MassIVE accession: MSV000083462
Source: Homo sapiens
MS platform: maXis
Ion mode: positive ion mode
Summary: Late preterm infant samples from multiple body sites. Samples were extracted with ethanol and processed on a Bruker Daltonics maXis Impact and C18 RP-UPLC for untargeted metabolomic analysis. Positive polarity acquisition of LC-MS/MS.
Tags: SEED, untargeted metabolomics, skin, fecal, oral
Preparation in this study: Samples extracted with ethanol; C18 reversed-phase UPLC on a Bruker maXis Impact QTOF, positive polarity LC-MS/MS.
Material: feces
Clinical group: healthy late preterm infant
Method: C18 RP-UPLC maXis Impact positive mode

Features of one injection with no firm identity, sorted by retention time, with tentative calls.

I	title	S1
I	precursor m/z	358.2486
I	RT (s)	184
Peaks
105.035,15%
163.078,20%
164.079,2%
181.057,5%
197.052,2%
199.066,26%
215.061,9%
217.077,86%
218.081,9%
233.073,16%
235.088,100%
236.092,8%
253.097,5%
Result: Ion formula probably C15H36NO8+. A better scan would help confirm this. Some main peaks are unassigned, so the spectrum may be mixed.

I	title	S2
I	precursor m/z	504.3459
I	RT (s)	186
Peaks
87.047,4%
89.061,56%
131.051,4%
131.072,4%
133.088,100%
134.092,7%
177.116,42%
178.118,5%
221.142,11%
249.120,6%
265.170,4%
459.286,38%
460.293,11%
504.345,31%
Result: Losses from the precursor: C2H7N to 459.286. Small ions: 89.061 C4H9O2+. Commonly read as 89.061 (polyethylene glycol unit), though other structures fit. Formula: undetermined. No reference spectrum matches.

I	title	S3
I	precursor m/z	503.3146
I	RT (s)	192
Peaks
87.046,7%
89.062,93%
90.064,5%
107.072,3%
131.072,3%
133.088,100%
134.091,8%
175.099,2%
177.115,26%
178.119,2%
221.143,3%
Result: Small ions: 89.062 C4H9O2+, 87.046 C4H7O2+. Commonly read as 89.062 (polyethylene glycol unit), though other structures fit. Formula: undetermined. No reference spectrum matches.

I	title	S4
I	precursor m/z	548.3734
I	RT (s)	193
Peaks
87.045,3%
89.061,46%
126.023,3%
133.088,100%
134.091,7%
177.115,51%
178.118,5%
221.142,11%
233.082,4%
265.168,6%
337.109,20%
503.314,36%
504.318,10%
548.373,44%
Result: Losses from the precursor: C2H7N to 503.314. Small ions: 89.061 C4H9O2+. Commonly read as 89.061 (polyethylene glycol unit), though other structures fit. Formula: undetermined. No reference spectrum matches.

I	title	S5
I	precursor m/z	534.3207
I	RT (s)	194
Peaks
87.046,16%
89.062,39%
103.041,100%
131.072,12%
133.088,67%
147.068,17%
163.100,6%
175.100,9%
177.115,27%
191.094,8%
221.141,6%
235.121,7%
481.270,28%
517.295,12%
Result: Losses from the precursor: NH3 to 517.295. Small ions: 89.062 C4H9O2+, 87.046 C4H7O2+. Commonly read as 89.062 (polyethylene glycol unit), though other structures fit. Candidate ion formulas, none certain: C28H44N3O7+ (98% of fragment height). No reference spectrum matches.

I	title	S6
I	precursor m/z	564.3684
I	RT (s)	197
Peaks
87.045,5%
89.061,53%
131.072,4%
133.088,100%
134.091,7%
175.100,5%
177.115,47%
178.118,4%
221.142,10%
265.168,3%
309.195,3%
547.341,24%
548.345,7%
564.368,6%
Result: Losses from the precursor: NH3 to 547.341. Small ions: 89.061 C4H9O2+. Commonly read as 89.061 (polyethylene glycol unit), though other structures fit. Candidate ion formulas, none certain: C30H50N3O7+ (100% of fragment height). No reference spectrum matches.

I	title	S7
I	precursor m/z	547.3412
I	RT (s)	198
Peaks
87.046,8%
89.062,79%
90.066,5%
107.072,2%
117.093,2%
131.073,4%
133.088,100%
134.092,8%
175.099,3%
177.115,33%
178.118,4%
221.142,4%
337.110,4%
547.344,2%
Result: Tentatively dodecaethylene glycol, OCCOCCOCCOCCOCCOCCOCCOCCOCCOCCOCCOCCO (C24H50O13, [M+H]+). Class: Organooxygen compounds.
Ranked candidates for C24H50O13 [M+H]+: dodecaethylene glycol, OCCOCCOCCOCCOCCOCCOCCOCCOCCOCCOCCOCCO: 0.69 | other: 0.31

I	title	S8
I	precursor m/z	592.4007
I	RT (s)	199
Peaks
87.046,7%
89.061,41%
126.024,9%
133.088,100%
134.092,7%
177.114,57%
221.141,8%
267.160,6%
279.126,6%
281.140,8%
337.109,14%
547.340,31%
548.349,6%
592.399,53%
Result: Losses from the precursor: C2H7N to 547.340. Small ions: 89.061 C4H9O2+, 87.046 C4H7O2+. Commonly read as 89.061 (polyethylene glycol unit), though other structures fit. Formula: undetermined. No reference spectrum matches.

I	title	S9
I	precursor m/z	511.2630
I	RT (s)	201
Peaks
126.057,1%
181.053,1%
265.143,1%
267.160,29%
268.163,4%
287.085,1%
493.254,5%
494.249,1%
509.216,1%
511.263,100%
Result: Losses from the precursor: H2O to 493.254. Candidate ion formulas, none certain: C20H39N4O11+ (85% of fragment height); C25H39N2O9+ (85% of fragment height). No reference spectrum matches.

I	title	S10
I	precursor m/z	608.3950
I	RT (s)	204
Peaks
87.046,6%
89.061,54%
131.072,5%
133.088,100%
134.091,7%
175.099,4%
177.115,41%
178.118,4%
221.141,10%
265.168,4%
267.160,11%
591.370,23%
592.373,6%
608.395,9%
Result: Losses from the precursor: NH3 to 591.370. Small ions: 89.061 C4H9O2+, 87.046 C4H7O2+. Commonly read as 89.061 (polyethylene glycol unit), though other structures fit. Candidate ion formulas, none certain: C32H54N3O8+ (96% of fragment height). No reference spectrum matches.

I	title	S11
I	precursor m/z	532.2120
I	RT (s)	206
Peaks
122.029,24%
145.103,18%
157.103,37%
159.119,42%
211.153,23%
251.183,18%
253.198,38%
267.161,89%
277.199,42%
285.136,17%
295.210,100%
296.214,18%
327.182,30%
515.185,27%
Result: Losses from the precursor: NH3 to 515.185. Candidate ion formulas, none certain: C26H34N3O7S+ (100% of fragment height); C23H38N3O7S2+ (100% of fragment height). Top candidate: [M+H]+ of C26H33N3O7S. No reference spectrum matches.

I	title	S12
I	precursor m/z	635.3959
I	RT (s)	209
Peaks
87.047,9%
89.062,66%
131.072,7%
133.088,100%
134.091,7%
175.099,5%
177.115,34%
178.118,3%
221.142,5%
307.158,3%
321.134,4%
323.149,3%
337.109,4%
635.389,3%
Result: Tentatively HO-PEG14-OH, OCCOCCOCCOCCOCCOCCOCCOCCOCCOCCOCCOCCOCCOCCO (C28H58O15, [M+H]+). Class: Organooxygen compounds.
Ranked candidates for C28H58O15 [M+H]+: HO-PEG14-OH, OCCOCCOCCOCCOCCOCCOCCOCCOCCOCCOCCOCCOCCOCCO: 0.67 | other: 0.33

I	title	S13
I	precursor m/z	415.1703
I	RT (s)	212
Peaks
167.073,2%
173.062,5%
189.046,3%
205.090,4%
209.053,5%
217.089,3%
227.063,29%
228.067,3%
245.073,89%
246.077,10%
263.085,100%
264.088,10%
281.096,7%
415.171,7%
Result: Candidate ion formulas, none certain: C22H27N2O4S+ (100% of fragment height). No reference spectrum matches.

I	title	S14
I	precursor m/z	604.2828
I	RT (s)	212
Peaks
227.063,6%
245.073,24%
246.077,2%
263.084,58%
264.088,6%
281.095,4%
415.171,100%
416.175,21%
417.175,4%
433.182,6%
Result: Ion C30H39N5NaO7+, likely [M+Na]+ of C30H39N5O7; structure open. This ion alone may not settle the call.

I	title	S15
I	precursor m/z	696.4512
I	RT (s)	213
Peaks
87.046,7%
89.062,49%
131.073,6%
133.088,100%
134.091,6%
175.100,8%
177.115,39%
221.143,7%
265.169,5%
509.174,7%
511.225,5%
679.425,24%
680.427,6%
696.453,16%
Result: Losses from the precursor: NH3 to 679.425. Small ions: 89.062 C4H9O2+, 87.046 C4H7O2+. Commonly read as 89.062 (polyethylene glycol unit), though other structures fit. Formula: undetermined. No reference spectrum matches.

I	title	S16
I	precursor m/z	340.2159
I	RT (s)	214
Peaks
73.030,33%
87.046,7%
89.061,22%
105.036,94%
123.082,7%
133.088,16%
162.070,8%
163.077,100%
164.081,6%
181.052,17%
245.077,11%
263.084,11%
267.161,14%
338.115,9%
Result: Small ions: 89.061 C4H9O2+, 73.030 C3H5O2+. Commonly read as 89.061 (polyethylene glycol unit), though other structures fit. Formula: undetermined. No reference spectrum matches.

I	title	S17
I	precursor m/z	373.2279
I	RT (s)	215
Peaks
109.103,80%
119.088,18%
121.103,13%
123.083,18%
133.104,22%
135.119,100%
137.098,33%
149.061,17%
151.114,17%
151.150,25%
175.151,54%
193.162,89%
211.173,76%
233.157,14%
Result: Losses from the precursor: C6H10O5 to 211.173, C6H12O6 to 193.162. [M+H]+ of C19H32O7; a weak lead is CC1=C(CCC(C)OC2OC(CO)C(O)C(O)C2O)C(C)(C)CC(=O)C1 or something close to it. Class: Fatty Acyls. A better scan would help confirm this.
Ranked candidates for C19H32O7 [M+H]+: CC1=C(CCC(C)OC2OC(CO)C(O)C(O)C2O)C(C)(C)CC(=O)C1: 0.51 | other: 0.49

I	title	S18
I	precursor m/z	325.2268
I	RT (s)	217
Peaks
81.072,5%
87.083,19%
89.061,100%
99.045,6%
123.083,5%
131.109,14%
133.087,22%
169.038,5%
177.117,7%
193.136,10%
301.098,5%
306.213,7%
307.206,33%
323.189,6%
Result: Small ions: 131.109 C7H15O2+, 89.061 C4H9O2+. Commonly read as 89.061 (polyethylene glycol unit), though other structures fit. Formula: undetermined. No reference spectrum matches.

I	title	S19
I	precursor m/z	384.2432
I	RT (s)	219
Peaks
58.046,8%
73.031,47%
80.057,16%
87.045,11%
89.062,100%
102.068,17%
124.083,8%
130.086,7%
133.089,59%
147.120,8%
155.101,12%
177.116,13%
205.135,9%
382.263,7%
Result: Small ions: 87.045 C4H7O2+. Formula: undetermined. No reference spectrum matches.

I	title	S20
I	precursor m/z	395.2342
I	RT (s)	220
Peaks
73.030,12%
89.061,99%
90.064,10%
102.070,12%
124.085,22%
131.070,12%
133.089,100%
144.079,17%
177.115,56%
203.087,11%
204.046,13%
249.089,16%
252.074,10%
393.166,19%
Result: Small ions: 89.061 C4H9O2+, 73.030 C3H5O2+. Commonly read as 89.061 (polyethylene glycol unit), though other structures fit. Formula: undetermined. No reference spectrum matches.

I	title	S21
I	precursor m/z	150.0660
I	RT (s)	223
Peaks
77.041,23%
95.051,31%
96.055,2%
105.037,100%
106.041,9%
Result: Ion C7H8N3O+, likely [M+H]+ of C7H7N3O; structure open. Some main peaks are unassigned, so the spectrum may be mixed.

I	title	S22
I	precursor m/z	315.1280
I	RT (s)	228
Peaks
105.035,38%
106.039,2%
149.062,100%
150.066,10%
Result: Ion formula probably C18H19O5+. Some main peaks are unassigned, so the spectrum may be mixed.

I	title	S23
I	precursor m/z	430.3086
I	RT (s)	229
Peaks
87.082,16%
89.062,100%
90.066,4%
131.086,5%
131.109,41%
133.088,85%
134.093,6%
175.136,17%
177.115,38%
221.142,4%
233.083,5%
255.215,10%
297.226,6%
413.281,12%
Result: Losses from the precursor: NH3 to 413.281. Small ions: 89.062 C4H9O2+. Commonly read as 89.062 (polyethylene glycol unit), though other structures fit. Formula: undetermined. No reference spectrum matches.

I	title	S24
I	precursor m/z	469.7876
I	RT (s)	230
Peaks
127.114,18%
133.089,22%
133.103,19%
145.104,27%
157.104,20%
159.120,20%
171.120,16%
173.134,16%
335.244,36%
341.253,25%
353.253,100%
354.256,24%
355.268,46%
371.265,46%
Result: Small ions: 127.114 C8H15O+. Formula: undetermined. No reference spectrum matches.

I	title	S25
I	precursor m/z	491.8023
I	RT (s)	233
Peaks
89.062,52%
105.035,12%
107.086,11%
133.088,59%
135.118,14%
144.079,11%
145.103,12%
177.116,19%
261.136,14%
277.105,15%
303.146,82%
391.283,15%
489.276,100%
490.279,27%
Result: Small ions: 135.118 C10H15+, 107.086 C8H11+. Formula: undetermined. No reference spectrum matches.

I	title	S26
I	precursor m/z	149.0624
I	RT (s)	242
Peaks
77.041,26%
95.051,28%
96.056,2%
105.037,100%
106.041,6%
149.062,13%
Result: Small ions: 95.051 C6H7O+. Candidate ion formulas, none certain: C6H13O2S+ (90% of fragment height). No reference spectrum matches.

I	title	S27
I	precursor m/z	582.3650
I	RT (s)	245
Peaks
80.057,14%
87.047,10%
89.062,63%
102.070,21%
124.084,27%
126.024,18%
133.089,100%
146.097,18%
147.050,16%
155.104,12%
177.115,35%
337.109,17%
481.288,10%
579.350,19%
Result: Small ions: 89.062 C4H9O2+. Commonly read as 89.062 (polyethylene glycol unit), though other structures fit. Formula: undetermined. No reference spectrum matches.

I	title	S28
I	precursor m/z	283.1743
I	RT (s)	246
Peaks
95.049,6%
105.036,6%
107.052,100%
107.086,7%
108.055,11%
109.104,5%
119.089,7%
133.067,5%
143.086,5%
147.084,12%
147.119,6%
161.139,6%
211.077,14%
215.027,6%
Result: Ion formula probably C12H27O7+. May be an in-source fragment. Some main peaks are unassigned, so the spectrum may be mixed.

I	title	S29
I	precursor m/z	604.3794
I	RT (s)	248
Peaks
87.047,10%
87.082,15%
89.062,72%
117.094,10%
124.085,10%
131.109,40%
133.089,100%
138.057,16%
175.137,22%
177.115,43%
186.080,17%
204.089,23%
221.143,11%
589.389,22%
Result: Small ions: 131.109 C7H15O2+, 89.062 C4H9O2+. Commonly read as 89.062 (polyethylene glycol unit), though other structures fit. Formula: undetermined. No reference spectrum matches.
